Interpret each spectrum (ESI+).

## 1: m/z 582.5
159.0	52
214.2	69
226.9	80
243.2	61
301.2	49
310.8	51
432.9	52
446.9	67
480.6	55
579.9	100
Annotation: Best ion formula, uncertain: C36H72NO4+. This ion alone may not settle the call. Retention 10.2 min.

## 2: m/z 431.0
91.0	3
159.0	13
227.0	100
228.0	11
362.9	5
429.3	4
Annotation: Likely inorganic or metal-containing ion. Retention 11.4 min.

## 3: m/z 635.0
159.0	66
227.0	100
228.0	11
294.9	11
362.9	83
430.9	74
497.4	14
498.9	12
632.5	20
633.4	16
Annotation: Likely inorganic or metal-containing ion. Retention 11.7 min.

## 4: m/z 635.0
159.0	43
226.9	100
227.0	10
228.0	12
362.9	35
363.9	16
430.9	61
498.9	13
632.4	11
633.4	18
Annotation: Likely inorganic or metal-containing ion. Retention 11.2 min.

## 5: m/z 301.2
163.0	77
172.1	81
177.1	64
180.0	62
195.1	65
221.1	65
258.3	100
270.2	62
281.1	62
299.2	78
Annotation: Best ion formula, uncertain: C20H29O2+. This scan alone may not settle the call. Retention 6.3 min.

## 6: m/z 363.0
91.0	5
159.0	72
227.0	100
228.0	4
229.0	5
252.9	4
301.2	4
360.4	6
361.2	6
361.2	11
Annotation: Likely inorganic or metal-containing ion. This scan alone may not settle the call. Retention 11.9 min.

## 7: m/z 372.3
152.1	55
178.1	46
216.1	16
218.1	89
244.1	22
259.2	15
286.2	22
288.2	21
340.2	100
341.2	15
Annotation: Best ion formula, uncertain: C25H42NO+. This scan alone may not settle the call. Retention 9.2 min.

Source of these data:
Organism: Cyanobacteria
Instrument: maXis
Preparation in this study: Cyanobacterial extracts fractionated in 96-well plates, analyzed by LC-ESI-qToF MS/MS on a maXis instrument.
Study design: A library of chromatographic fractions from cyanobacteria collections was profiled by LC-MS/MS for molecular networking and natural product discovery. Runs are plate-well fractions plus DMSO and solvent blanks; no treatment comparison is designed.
Method: LC-ESI-qToF MS/MS, maXis
Dataset: Cyanobacteria
Repository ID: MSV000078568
